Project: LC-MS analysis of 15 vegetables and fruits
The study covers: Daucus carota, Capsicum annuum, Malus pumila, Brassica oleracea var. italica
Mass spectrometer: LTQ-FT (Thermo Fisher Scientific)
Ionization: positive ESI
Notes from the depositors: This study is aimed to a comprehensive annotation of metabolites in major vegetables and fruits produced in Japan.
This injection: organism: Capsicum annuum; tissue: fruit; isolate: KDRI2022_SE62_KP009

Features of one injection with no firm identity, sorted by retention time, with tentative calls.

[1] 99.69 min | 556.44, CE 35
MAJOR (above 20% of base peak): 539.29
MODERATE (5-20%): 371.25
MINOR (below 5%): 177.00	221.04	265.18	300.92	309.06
Best ion formula, uncertain: C28H62NO9+. This spectrum alone may not be enough to confirm it.

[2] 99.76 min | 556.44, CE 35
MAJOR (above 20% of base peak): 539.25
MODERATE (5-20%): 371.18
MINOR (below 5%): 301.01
Best ion formula, uncertain: C28H62NO9+. This spectrum alone may not be enough to confirm it.

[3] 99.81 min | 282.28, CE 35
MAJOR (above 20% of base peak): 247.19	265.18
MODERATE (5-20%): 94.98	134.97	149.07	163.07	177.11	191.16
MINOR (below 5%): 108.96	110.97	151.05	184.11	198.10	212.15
Best ion formula, uncertain: C18H36NO+. This spectrum alone may not be enough to confirm it.

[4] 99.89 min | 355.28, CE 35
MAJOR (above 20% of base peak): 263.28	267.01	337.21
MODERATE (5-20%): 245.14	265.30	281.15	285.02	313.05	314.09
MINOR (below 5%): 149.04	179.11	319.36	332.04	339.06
Best ion formula, uncertain: C21H39O4+. This spectrum alone may not be enough to confirm it.

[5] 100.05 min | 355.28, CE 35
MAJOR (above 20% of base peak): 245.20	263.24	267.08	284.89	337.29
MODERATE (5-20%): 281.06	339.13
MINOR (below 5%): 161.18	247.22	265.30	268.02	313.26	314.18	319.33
Best ion formula, uncertain: C21H39O4+. This spectrum alone may not be enough to confirm it.

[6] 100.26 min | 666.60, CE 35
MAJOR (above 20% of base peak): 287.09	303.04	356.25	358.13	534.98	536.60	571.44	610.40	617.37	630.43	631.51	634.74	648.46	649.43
Best ion formula, uncertain: C41H80NO5+. This spectrum alone may not be enough to confirm it.

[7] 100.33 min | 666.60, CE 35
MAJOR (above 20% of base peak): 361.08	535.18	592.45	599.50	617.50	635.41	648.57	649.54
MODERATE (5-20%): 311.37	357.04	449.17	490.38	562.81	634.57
Best ion formula, uncertain: C41H80NO5+. This spectrum alone may not be enough to confirm it.

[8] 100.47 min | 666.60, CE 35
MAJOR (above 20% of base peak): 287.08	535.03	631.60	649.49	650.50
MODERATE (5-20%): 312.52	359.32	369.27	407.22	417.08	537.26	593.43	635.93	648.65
Best ion formula, uncertain: C41H80NO5+. This spectrum alone may not be enough to confirm it.
